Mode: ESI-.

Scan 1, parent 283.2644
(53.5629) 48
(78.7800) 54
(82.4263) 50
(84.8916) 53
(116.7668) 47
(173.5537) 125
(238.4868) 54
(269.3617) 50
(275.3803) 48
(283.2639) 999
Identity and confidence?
Best ion formula, uncertain: C18H35O2-. A better scan would help confirm this. Eluted at 12.1 min. Energy setting: 35.

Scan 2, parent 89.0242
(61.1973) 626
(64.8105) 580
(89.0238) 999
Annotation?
Best ion formula, uncertain: C3H5O3-. A better scan would help confirm this. Eluted at 12.1 min. Energy setting: 35.

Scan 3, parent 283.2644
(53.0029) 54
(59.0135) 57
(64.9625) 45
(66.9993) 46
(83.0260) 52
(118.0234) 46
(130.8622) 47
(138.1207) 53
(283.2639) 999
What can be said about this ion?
Best ion formula, uncertain: C18H35O2-. Eluted at 12.2 min. Energy setting: 35.

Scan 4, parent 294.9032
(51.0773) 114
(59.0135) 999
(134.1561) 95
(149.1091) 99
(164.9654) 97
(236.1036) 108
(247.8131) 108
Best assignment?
Likely salt cluster ion: C4H6O8ClK2-. A better scan would help confirm this. Eluted at 12.2 min. Energy setting: 35.

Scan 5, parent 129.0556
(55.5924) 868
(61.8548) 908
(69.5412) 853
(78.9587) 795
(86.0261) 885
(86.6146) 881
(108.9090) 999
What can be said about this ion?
Ion formula C6H9O3-; adduct and structure open. A better scan would help confirm this. Much of the strong signal is not assigned to this ion. Eluted at 12.1 min. Energy setting: 35.

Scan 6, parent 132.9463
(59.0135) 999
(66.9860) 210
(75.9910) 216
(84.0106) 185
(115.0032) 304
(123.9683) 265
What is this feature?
No confident formula. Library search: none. Eluted at 12.2 min. Energy setting: 35.

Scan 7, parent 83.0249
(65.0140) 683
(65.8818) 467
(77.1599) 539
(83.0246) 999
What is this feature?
Ion formula C3H3N2O-; adduct and structure open. A better scan would help confirm this. Eluted at 12.2 min. Energy setting: 35.

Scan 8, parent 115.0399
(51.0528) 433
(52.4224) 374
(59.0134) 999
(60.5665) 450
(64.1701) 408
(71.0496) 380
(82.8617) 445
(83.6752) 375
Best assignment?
Best ion formula, uncertain: C5H7O3-. Much of the strong signal is not assigned to this ion. The spectrum may be mixed. Eluted at 12.1 min. Energy setting: 35.

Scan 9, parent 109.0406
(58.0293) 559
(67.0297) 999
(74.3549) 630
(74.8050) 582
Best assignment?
Likely 1-Acetylimidazole, CC(=O)n1ccnc1 (C5H6N2O, [M-H]-). The spectrum may be mixed. Eluted at 12.2 min. Energy setting: 35.

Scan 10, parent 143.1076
(59.0135) 999 C2H3O2- loss of C6H12
(80.9163) 51
(143.1074) 345 precursor
What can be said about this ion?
Likely formula C8H16O2 ([M-H]-, ion C8H15O2-). Eluted at 12.2 min. Energy setting: 35.
Structure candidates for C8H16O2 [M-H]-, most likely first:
- 27% octanoate, CCCCCCCC(=O)O
- 6% Hexyl acetate, CCCCCCOC(C)=O
- 67% something else

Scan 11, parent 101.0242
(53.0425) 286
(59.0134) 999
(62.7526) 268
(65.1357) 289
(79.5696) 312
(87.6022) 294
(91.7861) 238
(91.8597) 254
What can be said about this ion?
Ion formula C4H5O3-; adduct and structure open. A better scan would help confirm this. Much of the strong signal is not assigned to this ion. Eluted at 12.2 min. Energy setting: 35.

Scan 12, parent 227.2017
(56.0567) 44
(59.0135) 999 C2H3O2-
(66.9789) 61
(73.9523) 53
(85.9996) 46
(100.9153) 47
(108.9632) 42
(138.9518) 54
(148.9725) 131
(166.9834) 207
(199.0998) 44
(227.2012) 183 precursor
What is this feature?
Ion formula C14H27O2-; adduct and structure open. A better scan would help confirm this. The spectrum may be mixed. Eluted at 12.2 min. Energy setting: 35.
Structure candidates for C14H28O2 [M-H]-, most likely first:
- 22% Dodecyl acetate, CCCCCCCCCCCCOC(C)=O
- 78% something else

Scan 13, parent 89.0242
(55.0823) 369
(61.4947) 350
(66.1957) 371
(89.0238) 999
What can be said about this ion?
Best ion formula, uncertain: C3H5O3-. A better scan would help confirm this. Much of the strong signal is not assigned to this ion. Eluted at 12.2 min. Energy setting: 35.

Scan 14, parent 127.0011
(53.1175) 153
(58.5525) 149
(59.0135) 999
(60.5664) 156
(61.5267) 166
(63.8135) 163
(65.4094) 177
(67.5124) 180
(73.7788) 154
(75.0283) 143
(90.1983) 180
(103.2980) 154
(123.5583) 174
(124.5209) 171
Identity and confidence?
Best ion formula, uncertain: C3H4NaO4-. Another ion of the same compound would help confirm this. Much of the strong signal is not assigned to this ion. Eluted at 12.1 min. Energy setting: 35.

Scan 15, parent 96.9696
(50.7691) 112
(57.8874) 102
(60.9928) 999 CHO3- loss of HCl
(63.3374) 111
(71.5661) 130
(78.9587) 966 CClO2- loss of H2O
(83.7788) 123
(86.8737) 102
What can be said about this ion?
Ion formula CH2ClO3-; adduct and structure open. A better scan would help confirm this. Eluted at 12.2 min. Energy setting: 35.

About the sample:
Source: Vibrio cholerae
Mass spectrometer: Thermo Fusion Orbitrap
Strain: N16961 background
Genotype: wild type
Method: hilic neg
Material: bacterial cells
Sample: sample source: Bacterial origin
Dataset: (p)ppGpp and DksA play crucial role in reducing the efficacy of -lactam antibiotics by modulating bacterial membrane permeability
